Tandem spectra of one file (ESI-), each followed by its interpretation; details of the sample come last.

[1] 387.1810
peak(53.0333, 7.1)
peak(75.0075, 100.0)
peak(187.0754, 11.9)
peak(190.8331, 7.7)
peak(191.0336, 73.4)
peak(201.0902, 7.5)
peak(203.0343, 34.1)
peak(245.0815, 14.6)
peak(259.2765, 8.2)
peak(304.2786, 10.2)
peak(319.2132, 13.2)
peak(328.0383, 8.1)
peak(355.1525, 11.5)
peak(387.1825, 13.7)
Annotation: The ion is C22H27O6-.

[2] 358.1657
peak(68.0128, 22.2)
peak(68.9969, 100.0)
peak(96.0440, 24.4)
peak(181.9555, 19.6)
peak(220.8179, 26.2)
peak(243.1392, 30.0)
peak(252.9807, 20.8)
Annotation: C20H24NO5-; most likely C20H25NO5 as [M-H]-. No structure assigned.

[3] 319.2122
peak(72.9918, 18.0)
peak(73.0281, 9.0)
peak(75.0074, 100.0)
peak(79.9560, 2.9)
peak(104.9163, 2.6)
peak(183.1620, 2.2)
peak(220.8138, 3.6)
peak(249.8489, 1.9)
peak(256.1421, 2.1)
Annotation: C16H31O6-; most likely C16H32O6 as [M-H]-. No structure assigned.

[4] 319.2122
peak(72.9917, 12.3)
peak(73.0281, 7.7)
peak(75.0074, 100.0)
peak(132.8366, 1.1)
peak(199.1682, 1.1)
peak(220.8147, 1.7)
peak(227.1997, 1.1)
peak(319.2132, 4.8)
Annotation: C16H31O6-; most likely C16H32O6 as [M-H]-. No structure assigned.

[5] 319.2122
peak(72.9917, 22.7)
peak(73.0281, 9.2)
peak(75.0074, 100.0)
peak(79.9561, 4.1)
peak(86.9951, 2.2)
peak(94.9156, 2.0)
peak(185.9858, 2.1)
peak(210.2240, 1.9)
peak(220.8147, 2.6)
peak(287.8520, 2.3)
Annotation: C16H31O6-; most likely C16H32O6 as [M-H]-. No structure assigned.

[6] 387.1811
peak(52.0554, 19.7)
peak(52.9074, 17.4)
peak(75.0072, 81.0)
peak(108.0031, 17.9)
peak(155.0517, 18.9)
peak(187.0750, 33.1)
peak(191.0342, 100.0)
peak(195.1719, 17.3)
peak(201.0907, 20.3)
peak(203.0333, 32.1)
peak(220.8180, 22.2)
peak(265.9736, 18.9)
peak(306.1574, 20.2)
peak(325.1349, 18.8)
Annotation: Likely COc1c(C)c2c(c(O)c1CC=C(C)CCC=C(C)CCC(=O)O)C(=O)OC2 or a close isomer (C22H28O6, [M-H]-). Much of the strong signal is not assigned to this ion.

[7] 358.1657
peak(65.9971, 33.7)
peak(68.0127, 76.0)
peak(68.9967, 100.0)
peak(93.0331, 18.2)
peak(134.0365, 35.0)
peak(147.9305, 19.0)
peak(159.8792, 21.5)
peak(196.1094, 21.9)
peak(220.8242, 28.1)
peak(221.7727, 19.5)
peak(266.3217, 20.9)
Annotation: The ion is C20H24NO5-. A better scan would help confirm this.

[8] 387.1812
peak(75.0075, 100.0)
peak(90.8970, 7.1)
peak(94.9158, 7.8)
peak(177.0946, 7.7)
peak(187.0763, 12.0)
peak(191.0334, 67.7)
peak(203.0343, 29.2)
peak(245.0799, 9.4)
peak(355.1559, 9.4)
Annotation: The ion is C22H27O6-.

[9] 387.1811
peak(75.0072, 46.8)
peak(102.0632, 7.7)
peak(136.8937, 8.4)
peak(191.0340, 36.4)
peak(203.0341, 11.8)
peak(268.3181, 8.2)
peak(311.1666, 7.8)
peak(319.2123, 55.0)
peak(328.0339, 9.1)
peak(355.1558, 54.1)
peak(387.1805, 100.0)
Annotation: Losses from the precursor: CH4O to 355.1558. The ion is C22H27O6-.

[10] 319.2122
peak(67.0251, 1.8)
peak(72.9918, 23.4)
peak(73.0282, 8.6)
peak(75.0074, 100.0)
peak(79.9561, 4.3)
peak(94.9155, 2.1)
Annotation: C16H31O6-; most likely C16H32O6 as [M-H]-. No structure assigned.

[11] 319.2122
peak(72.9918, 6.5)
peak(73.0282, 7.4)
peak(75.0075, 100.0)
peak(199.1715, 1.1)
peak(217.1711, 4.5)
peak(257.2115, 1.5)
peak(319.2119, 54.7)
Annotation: C16H31O6-; most likely C16H32O6 as [M-H]-. No structure assigned.

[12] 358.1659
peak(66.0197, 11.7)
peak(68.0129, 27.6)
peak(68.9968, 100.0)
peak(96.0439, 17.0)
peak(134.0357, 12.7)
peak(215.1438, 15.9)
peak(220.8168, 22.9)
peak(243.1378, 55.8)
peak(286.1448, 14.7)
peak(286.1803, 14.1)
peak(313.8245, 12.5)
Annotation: C20H24NO5-; most likely C20H25NO5 as [M-H]-. No structure assigned.

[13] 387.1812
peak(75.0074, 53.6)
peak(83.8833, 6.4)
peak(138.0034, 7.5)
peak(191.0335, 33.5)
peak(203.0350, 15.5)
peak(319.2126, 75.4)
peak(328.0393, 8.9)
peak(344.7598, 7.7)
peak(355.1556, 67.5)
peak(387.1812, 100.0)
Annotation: Losses from the precursor: CH4O to 355.1556. The ion is C22H27O6-.

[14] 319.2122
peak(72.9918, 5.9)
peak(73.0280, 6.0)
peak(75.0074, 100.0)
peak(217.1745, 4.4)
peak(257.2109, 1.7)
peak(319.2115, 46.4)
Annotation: C16H31O6-; most likely C16H32O6 as [M-H]-. No structure assigned.

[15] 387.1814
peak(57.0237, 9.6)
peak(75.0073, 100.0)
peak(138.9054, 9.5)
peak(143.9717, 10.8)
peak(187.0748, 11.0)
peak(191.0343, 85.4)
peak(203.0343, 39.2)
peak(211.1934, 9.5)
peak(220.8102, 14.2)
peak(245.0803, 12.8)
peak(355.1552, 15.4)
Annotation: Losses from the precursor: CH4O to 355.1552. The ion is C22H27O6-.
